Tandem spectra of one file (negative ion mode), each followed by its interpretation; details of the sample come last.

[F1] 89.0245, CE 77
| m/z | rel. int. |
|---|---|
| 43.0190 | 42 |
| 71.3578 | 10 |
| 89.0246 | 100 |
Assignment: Composition C3H5O3-; not identified further. A better scan would help confirm this. tR 14.8 min.
Peaks: m/z 89.0246 C3H5O3- (precursor) | m/z 43.0190 C2H3O- loss of CH2O2

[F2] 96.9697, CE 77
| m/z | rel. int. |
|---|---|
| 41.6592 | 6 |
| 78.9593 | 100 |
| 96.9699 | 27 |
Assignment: Ion formula probably CH2ClO3-. A better scan would help confirm this. tR 14.9 min.
Peaks: m/z 96.9699 CH2ClO3- (precursor) | m/z 78.9593 CClO2- loss of H2O
Possible structures for CH3ClO3 [M-H]- (probability): 30% chloromethanetriol, OC(O)(O)Cl | 70% something else

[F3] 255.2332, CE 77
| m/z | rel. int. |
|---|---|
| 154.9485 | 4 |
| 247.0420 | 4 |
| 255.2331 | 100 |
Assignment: Composition C16H31O2-; not identified further. A better scan would help confirm this. tR 14.8 min.

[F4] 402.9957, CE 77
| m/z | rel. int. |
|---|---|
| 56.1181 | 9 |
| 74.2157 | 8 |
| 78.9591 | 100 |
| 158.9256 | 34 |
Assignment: [M-H]- of C9H14N2O12P2; probably Uridine 5'-diphosphate, O=c1ccn(C2OC(COP(=O)(O)OP(=O)(O)O)C(O)C2O)c(=O)[nH]1 or a near isomer. tR 14.8 min.
Peaks: m/z 78.9591 O3P-
Possible structures for C9H14N2O12P2 [M-H]- (probability): 24% Uridine 5'-diphosphate, O=c1ccn(C2OC(COP(=O)(O)OP(=O)(O)O)C(O)C2O)c(=O)[nH]1 | 4% O=c1ccn(C2OC(COP(=O)(O)O)C(OP(=O)(O)O)C2O)c(=O)[nH]1 | 72% something else

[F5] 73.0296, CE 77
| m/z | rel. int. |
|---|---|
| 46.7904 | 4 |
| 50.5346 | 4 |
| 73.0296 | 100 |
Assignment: Composition C3H5O2-; not identified further. A better scan would help confirm this. tR 14.8 min.

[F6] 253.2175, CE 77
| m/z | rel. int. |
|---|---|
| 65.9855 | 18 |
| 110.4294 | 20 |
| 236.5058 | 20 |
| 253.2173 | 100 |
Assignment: Composition C16H29O2-; not identified further. A better scan would help confirm this. tR 14.9 min.

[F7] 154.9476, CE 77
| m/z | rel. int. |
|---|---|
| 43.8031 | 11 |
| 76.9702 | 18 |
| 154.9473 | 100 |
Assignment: Ion formula probably C2H3O4S2-. A better scan would help confirm this. The spectrum may be mixed. tR 14.8 min.
Peaks: m/z 154.9473 C2H3O4S2- (precursor) | m/z 76.9702 CHO2S- loss of CH2O2S

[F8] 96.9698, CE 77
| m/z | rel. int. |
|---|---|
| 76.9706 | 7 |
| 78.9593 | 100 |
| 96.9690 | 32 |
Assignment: Ion formula probably CH2ClO3-. A better scan would help confirm this. tR 14.8 min.
Peaks: m/z 96.9690 CH2ClO3- (precursor) | m/z 78.9593 CClO2- loss of H2O
Possible structures for CH3ClO3 [M-H]- (probability): 21% chloromethanetriol, OC(O)(O)Cl | 79% something else

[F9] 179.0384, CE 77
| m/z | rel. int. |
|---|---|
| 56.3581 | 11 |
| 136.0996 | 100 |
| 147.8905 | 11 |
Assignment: Ion formula probably C6H11O4S-. Another ion of the same compound would help confirm this. Some main peaks are unassigned, so the spectrum may be mixed. The spectrum may be mixed. tR 14.8 min.

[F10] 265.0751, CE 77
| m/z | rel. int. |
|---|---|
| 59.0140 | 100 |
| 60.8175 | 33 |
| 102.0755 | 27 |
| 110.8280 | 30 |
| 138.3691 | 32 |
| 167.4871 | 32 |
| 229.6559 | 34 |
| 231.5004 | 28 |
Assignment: Composition C10H17O6S-; not identified further. A better scan would help confirm this. Some main peaks are unassigned, so the spectrum may be mixed. tR 14.8 min.

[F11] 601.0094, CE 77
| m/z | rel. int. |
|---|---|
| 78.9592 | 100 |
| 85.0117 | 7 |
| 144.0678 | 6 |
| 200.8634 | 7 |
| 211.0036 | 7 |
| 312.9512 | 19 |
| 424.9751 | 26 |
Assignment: [M+Na-2H]- of C15H22N2O18P2; probably Uridine 5'-diphosphoglucuronic acid, O=C(O)C1OC(OP(=O)(O)OP(=O)(O)OCC2OC(n3ccc(=O)[nH]c3=O)C(O)C2O)C(O)C(O)C1O or a near isomer. Likely class: Pyrimidine nucleotides. Another ion of the same compound would help confirm this. tR 14.8 min.
Peaks: m/z 78.9592 O3P-

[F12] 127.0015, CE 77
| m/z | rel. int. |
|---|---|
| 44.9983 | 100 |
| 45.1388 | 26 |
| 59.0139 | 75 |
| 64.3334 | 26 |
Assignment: Reads as salt cluster ion (C3H4O4Na-). tR 14.8 min.

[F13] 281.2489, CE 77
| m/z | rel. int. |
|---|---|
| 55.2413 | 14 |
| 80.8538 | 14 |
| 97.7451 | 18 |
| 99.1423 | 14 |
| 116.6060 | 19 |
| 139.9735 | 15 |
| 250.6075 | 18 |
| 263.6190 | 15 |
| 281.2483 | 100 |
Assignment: Composition C18H33O2-; not identified further. A better scan would help confirm this. Some main peaks are unassigned, so the spectrum may be mixed. tR 14.8 min.

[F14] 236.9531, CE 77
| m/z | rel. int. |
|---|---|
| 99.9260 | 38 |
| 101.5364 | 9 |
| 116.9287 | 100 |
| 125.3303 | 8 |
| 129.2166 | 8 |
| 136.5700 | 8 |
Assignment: Reads as inorganic or metal-containing ion. A better scan would help confirm this. tR 14.8 min.

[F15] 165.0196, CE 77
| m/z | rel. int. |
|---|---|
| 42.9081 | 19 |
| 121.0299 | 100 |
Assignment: Likely formula C8H6O4 ([M-H]-, ion C8H5O4-). A better scan would help confirm this. tR 14.8 min.
Peaks: m/z 121.0299 C7H5O2- loss of CO2

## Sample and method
Organism or sample type: Escherichia coli
Acquired on: Thermo Orbitrap Exploris 240
Dose: 4x MIC
Time: 4 h
Material: bacterial cell pellet
Strain: clinical isolate
Dataset: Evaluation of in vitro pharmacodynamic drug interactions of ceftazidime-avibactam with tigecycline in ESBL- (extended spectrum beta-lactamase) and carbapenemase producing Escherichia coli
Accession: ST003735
